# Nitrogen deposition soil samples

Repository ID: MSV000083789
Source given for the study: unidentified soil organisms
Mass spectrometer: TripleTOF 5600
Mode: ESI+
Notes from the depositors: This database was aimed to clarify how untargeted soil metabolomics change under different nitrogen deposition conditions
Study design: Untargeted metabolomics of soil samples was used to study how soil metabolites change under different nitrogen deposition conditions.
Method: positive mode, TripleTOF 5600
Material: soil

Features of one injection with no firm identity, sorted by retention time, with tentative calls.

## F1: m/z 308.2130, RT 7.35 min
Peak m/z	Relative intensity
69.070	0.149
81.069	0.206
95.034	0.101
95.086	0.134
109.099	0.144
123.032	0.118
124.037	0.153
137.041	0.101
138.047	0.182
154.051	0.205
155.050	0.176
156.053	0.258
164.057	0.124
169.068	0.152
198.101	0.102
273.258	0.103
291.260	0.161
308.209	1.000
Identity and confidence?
Ion formula probably C18H28NO3+. What was isolated is the M+2 isotope of that ion.

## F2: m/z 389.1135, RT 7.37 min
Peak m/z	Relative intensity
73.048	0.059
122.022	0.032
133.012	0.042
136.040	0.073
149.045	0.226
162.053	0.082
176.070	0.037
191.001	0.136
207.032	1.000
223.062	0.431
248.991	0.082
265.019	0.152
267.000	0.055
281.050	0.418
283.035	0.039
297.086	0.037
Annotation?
Likely siloxane background ion.

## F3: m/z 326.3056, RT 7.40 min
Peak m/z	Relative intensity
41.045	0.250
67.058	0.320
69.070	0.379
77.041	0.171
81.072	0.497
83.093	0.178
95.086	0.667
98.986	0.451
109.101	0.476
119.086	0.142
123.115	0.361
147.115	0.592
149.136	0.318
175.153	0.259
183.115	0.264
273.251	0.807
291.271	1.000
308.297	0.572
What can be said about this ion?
Ion C20H40NO2+, likely [M+H]+ of C20H39NO2; structure open. Some main peaks are unassigned, so the spectrum may be mixed.

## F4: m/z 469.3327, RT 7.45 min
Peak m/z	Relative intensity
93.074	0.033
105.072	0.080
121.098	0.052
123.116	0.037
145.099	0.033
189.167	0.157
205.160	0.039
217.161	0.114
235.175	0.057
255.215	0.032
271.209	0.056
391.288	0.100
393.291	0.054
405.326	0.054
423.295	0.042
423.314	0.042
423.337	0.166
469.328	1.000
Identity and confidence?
Precursor loses C6H6 to 391.288. No confident formula. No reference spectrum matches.

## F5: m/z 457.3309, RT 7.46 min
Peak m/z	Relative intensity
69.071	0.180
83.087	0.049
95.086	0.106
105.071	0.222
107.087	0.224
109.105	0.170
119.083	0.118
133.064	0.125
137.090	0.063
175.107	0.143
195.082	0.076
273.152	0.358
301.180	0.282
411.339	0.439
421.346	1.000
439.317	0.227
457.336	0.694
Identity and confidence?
By mass alone: 107.087 C8H11+, 95.086 C7H11+, 69.071 C5H9+. No confident formula. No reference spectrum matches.

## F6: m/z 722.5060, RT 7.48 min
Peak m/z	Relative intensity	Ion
45.034	0.029	C2H5O+
87.044	0.027	C4H7O2+
89.062	0.126
133.088	0.088	C6H13O3+
165.092	0.056	C10H13O2+
167.110	0.028
175.090	0.039
177.107	0.087
177.114	0.039
291.233	0.137	C19H31O2+
320.266	0.026
425.216	0.105
427.215	0.045	C18H35O11+
459.307	0.117
459.345	0.047
705.474	0.346	C37H69O12+ (NH3 lost)
705.490	0.058
722.503	1.000	C37H72NO12+ (precursor)
Which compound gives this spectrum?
[M+NH4]+ of C37H68O12; best candidate, uncertain: CCCCCCCCCc1ccc(OCCOCCOCCOCCOCCOCCOCCOCCOCCOCCOCCO)cc1. A better scan would help confirm this.
Structure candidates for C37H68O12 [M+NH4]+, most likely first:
CCCCCCCCCc1ccc(OCCOCCOCCOCCOCCOCCOCCOCCOCCOCCOCCO)cc1 0.57
not listed 0.43

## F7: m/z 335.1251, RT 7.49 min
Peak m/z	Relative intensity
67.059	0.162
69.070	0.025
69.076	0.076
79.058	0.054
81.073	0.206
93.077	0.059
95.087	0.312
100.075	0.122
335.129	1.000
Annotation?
Ion formula probably C19H20NaO4+.

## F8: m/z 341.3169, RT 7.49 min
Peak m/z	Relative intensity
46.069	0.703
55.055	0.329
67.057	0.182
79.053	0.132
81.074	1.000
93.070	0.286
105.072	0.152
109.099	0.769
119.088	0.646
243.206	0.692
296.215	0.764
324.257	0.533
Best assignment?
Ion formula probably C20H41N2O2+. A better scan would help confirm this.

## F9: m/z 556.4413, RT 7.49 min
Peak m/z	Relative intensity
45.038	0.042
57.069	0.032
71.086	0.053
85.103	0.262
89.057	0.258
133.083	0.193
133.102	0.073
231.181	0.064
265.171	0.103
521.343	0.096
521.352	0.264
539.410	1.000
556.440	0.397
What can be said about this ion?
Ion formula probably C28H62NO9+. A better scan would help confirm this.

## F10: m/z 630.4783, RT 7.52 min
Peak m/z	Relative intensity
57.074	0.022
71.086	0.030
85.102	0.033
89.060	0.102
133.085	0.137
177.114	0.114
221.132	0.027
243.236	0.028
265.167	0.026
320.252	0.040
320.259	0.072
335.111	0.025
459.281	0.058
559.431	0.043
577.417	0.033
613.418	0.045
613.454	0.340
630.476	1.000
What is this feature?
Precursor loses NH3 to 613.454. By mass alone: 89.060 C4H9O2+, 85.102 C6H13+, 71.086 C5H11+. Often a marker: 89.060 (polyethylene glycol unit); isomers are possible. No confident formula. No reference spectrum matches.

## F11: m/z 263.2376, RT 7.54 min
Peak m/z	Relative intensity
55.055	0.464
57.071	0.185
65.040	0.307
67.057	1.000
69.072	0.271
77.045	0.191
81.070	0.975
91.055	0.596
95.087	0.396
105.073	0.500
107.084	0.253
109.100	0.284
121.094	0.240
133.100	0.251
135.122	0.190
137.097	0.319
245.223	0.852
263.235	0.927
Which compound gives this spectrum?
Ion formula C18H31O+; adduct and structure open. Another ion of the same compound would help confirm this.

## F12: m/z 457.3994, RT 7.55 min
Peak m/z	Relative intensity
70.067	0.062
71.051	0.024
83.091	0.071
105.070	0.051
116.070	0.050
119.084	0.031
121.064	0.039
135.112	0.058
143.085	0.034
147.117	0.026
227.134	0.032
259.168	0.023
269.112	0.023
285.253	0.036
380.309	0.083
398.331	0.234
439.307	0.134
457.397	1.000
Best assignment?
By mass alone: 135.112 C5H15N2O2+, 116.070 C5H10NO2+, 105.070 C8H9+. No confident formula. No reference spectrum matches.

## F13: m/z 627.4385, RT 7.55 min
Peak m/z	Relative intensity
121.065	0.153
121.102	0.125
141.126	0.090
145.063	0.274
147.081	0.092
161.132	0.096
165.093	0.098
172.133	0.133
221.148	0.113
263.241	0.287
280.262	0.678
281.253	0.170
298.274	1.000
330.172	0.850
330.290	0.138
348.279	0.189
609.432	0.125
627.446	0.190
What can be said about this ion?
Precursor loses H2O to 609.432. By mass alone: 121.102 C9H13+. No confident formula. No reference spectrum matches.

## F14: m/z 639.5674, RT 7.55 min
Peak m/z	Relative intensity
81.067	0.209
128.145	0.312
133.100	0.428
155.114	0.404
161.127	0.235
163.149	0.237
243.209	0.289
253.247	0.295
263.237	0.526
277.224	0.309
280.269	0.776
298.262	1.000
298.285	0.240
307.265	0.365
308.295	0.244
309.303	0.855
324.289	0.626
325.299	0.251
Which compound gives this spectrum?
By mass alone: 163.149 C12H19+, 128.145 C8H18N+. No confident formula. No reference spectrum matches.

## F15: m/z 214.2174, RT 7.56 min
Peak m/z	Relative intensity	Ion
41.042	0.039
43.057	0.114
55.055	0.090	C4H7+
57.035	0.034	C3H5O+
57.070	0.011	C4H9+
69.071	0.075	C5H9+
71.086	0.013	C5H11+
88.077	0.197	C4H10NO+
91.056	0.014
95.087	0.015	C7H11+
102.091	0.145	C5H12NO+
116.106	0.065	C6H14NO+ (C7H14 lost)
214.216	1.000	C13H28NO+ (precursor)
Best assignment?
Tentatively Tridecanamide, CCCCCCCCCCCCC(N)=O or a related isomer (C13H27NO, [M+H]+). Class: Fatty Acyls.
Structure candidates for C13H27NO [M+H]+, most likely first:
Tridecanamide, CCCCCCCCCCCCC(N)=O 0.61
not listed 0.39

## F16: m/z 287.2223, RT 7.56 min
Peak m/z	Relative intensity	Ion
41.040	0.116	C3H5+
43.060	0.040
69.072	1.000
83.086	0.165	C6H11+
91.056	0.231	C7H7+
111.118	0.919	C8H15+
What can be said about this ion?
Likely 2,2,4-Trimethyl-1,3-pentadienol diisobutyrate, CC(C)C(=O)OCC(C)(C)C(OC(=O)C(C)C)C(C)C (C16H30O4, [M+H]+). Class: Carboxylic acids and derivatives.
Structure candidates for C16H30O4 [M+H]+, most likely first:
2,2,4-Trimethyl-1,3-pentadienol diisobutyrate, CC(C)C(=O)OCC(C)(C)C(OC(=O)C(C)C)C(C)C 0.90
not listed 0.10

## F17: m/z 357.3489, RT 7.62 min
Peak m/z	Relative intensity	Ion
60.082	1.000	C3H10N+
71.087	0.075	C5H11+
80.056	0.107
88.075	0.140	C4H10NO+
93.071	0.058	C7H9+
95.087	0.116
97.102	0.147	C7H13+
107.084	0.093
109.103	0.109	C8H13+
116.071	0.353	C5H10NO2+
189.069	0.164
200.067	0.169
201.077	0.338
240.233	0.208	C15H30NO+
242.246	0.092	C15H32NO+
269.141	0.147
280.268	0.250
341.009	0.110
Best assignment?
Ion formula probably C21H45N2O2+. A better scan would help confirm this.

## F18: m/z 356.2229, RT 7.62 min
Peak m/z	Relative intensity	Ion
82.074	0.032
95.082	0.052
105.076	0.055
107.085	0.037
132.081	0.102	C9H10N+
146.064	0.043
147.117	0.065	C11H15+
200.070	1.000	C12H10NO2+
214.082	0.104
338.212	0.097	C22H28NO2+ (H2O lost)
356.221	0.919	C22H30NO3+ (precursor)
Identity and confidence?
Ion formula probably C22H30NO3+.

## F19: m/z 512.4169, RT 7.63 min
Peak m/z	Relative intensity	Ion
57.072	0.061
69.072	0.052
71.087	0.063	C5H11+
83.087	0.046	C6H11+
85.104	0.145
87.043	0.047
89.060	0.318	C4H9O2+
99.121	0.050
133.085	0.223	C6H13O3+
133.097	0.130
169.195	0.188	C12H25+
177.109	0.216
215.135	0.074
301.268	0.152
327.199	0.147	C14H31O8+
459.321	0.107
495.390	1.000	C26H55O8+ (NH3 lost)
512.415	0.594	C26H58NO8+ (precursor)
Annotation?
Tentatively Dodecylheptaglycol, CCCCCCCCCCCCOCCOCCOCCOCCOCCOCCOCCO or a related isomer (C26H54O8, [M+NH4]+). Class: Organooxygen compounds. A better scan would help confirm this.
Structure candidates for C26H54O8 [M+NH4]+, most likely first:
Dodecylheptaglycol, CCCCCCCCCCCCOCCOCCOCCOCCOCCOCCOCCO 0.59
not listed 0.41

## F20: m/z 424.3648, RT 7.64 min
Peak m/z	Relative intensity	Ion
45.035	0.116
57.070	0.109	C4H9+
57.074	0.035
69.075	0.067
71.086	0.186	C5H11+
85.102	0.128	C6H13+
89.061	0.446
99.116	0.035
133.086	0.166
177.111	0.100
195.124	0.032
213.103	0.085
213.221	0.085	C14H29O+
239.148	0.366	C10H23O6+
319.192	0.155
407.336	1.000	C22H47O6+ (NH3 lost)
Best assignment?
Likely Laureth-5, CCCCCCCCCCCCOCCOCCOCCOCCOCCO or a close isomer (C22H46O6, [M+NH4]+). Class: Organooxygen compounds.
Structure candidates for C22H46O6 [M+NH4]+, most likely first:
Laureth-5, CCCCCCCCCCCCOCCOCCOCCOCCOCCO 0.73
not listed 0.27

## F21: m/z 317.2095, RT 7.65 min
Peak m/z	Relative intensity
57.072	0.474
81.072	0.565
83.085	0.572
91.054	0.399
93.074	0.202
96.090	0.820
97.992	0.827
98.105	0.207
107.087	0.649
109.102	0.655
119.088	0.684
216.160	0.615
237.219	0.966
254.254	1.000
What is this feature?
By mass alone: 109.102 C8H13+, 107.087 C8H11+, 83.085 C6H11+. No confident formula. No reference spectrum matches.

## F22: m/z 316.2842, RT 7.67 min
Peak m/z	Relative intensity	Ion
55.057	0.523
67.057	0.424
69.072	0.744	C5H9+
81.068	0.663
83.088	0.644
93.071	0.444	C7H9+
95.087	0.819	C7H11+
97.102	0.882	C7H13+
111.116	1.000	C8H15+
119.084	0.268	C9H11+
133.101	0.377	C10H13+
161.138	0.554
185.140	0.297
189.166	0.750
221.230	0.324
245.225	0.939	C18H29+ (H9NO3 lost)
281.277	0.366
316.283	0.291	C18H38NO3+ (precursor)
Best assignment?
Ion formula probably C18H38NO3+.

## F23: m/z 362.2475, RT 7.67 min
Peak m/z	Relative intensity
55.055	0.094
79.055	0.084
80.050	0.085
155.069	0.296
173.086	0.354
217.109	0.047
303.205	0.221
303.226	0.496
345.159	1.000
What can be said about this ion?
Ion formula probably C20H37KNO2+. Another ion of the same compound would help confirm this. Some main peaks are unassigned, so the spectrum may be mixed.

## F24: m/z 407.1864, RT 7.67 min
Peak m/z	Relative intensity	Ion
45.038	0.107
71.089	0.089
95.083	0.103
105.070	0.108	C8H9+
153.019	0.482	C7H5O4+
157.098	0.080
173.104	0.084
195.079	0.089	C14H11O+
197.098	0.149	C14H13O+
199.106	0.090
287.188	0.108
315.113	0.113
333.111	1.000	C21H17O4+ (C4H10O lost)
339.115	0.156
339.132	0.117
351.125	0.654	C21H19O5+ (C4H8 lost)
389.317	0.125
407.188	0.406	C25H27O5+ (precursor)
What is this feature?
Ion C25H27O5+, likely [M+H]+ of C25H26O5; structure open. A better scan would help confirm this.

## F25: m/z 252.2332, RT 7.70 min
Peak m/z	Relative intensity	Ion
41.043	0.243
55.056	0.752
67.055	0.703	C5H7+
69.071	0.753	C5H9+
73.030	0.277
79.055	0.370	C6H7+
81.070	1.000	C6H9+
83.087	0.319	C6H11+
91.055	0.292	C7H7+
93.071	0.424	C7H9+
95.086	0.881	C7H11+
105.069	0.246	C8H9+
107.086	0.240	C8H11+
109.101	0.443	C8H13+
135.116	0.284	C10H15+
217.196	0.348	C16H25+ (H2O + NH3 lost)
235.206	0.362	C16H27O+ (NH3 lost)
252.231	0.250	C16H30NO+ (precursor)
What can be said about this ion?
Tentatively the lipid FA 16:2 amide (C16H29NO, [M+H]+).
